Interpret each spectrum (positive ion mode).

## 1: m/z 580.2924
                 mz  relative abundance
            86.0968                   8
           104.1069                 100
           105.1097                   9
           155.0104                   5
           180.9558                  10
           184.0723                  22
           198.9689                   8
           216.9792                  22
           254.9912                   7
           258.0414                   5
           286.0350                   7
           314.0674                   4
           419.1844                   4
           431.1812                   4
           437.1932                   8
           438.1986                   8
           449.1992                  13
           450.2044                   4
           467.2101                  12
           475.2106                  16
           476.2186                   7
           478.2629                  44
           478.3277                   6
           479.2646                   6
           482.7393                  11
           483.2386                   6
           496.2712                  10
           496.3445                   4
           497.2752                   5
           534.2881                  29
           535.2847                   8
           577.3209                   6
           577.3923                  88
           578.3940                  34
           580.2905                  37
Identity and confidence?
Neutral losses: CH2O2 to 534.2881. Elutes at 6.5 min.

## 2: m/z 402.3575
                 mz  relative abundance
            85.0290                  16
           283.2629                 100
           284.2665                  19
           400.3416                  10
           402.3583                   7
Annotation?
[M]+ of C23H48NO4; a weak lead is 2-hexadecanoyloxyethyl-bis(2-hydroxyethyl)-methylazanium, CCCCCCCCCCCCCCCC(=O)OCC[N+](C)(CCO)CCO or something close to it. Confidence 0.68. Elutes at 6.9 min.
Peak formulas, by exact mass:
  85.0290 C4H5O2+
  283.2629 C18H35O2+
  402.3583 precursor
Possible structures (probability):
  0.68 2-hexadecanoyloxyethyl-bis(2-hydroxyethyl)-methylazanium, CCCCCCCCCCCCCCCC(=O)OCC[N+](C)(CCO)CCO as [M]+
  0.05 2-[2-[2-(methylamino)ethoxy]ethoxy]ethyl hexadecanoate, CCCCCCCCCCCCCCCC(=O)OCCOCCOCCNC as [M+H]+
  0.27 other

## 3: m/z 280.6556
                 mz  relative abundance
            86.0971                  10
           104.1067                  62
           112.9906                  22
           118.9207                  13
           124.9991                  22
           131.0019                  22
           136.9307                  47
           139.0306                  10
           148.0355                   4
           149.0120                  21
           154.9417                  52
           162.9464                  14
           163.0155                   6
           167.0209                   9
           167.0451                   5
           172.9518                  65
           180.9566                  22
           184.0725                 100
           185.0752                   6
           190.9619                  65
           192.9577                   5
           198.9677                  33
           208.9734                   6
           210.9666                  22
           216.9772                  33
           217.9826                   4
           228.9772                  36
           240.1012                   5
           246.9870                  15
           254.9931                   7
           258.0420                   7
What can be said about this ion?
Reads as inorganic or metal-containing ion. A better scan would help confirm this. Confidence 0.78. Elutes at 6.6 min.

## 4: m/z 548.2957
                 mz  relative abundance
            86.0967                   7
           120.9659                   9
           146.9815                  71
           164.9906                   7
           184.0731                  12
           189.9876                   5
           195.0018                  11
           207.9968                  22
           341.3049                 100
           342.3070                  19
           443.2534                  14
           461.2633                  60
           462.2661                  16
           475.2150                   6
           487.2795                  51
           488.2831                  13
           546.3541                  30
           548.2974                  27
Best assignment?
Tentatively the lipid LPS 18:0 (C24H48NO9P, [M+Na]+). Confidence 0.65. Elutes at 7.0 min.
Peak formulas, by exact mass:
  86.0967 C5H12N+
  146.9815 C2H5NaO4P+
  189.9876 C3H6NNaO5P+
  195.0018 C3H9NaO6P+
  341.3049 C21H41O3+
  487.2795 C23H45NaO7P+ (loss of CH3NO2)
  548.2974 precursor

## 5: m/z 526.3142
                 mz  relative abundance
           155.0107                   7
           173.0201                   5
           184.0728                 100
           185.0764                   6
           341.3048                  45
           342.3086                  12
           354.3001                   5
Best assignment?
Tentatively the lipid LPS 18:0 (C24H48NO9P, [M+H]+). Confidence 0.58. Elutes at 6.9 min.
Peak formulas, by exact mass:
  155.0107 C3H8O5P+
  173.0201 C3H10O6P+
  184.0728 C5H15NO4P+
  341.3048 C21H41O3+
  354.3001 C21H40NO3+

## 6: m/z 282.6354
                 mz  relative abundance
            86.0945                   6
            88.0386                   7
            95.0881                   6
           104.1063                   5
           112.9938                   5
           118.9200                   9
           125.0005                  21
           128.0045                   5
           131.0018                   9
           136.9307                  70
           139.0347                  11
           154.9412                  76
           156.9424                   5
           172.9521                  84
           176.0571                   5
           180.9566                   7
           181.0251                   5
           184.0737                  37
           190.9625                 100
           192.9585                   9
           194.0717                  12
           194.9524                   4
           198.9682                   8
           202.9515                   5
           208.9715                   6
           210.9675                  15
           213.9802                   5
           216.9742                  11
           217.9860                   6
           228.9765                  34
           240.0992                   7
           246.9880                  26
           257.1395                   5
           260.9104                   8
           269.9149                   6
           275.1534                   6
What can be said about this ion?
Reads as inorganic or metal-containing ion. Confidence 0.80. Elutes at 6.9 min.

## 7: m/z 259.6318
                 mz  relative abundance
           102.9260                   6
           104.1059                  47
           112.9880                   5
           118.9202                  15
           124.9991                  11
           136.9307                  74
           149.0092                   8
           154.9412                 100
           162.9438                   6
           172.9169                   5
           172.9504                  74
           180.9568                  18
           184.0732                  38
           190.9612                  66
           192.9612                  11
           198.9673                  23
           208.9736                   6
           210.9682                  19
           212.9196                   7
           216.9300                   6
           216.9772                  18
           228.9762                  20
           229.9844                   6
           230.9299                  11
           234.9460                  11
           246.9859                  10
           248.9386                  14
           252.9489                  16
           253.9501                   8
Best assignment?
Reads as inorganic or metal-containing ion. Confidence 0.80. Elutes at 6.6 min.

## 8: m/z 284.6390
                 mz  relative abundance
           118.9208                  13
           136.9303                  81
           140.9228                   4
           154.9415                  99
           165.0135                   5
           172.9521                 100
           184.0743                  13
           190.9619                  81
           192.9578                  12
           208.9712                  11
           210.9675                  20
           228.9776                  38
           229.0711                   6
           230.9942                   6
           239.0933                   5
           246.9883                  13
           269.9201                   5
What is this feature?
Reads as inorganic or metal-containing ion. Confidence 0.80. Elutes at 6.6 min.

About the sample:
Organism: Mus musculus
Instrument: impact
Preparation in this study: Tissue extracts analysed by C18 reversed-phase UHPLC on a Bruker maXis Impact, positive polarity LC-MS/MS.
Sample metadata: treatment: GBS colonization; method: C18 RP-UHPLC positive maXis Impact; material: cervix
MassIVE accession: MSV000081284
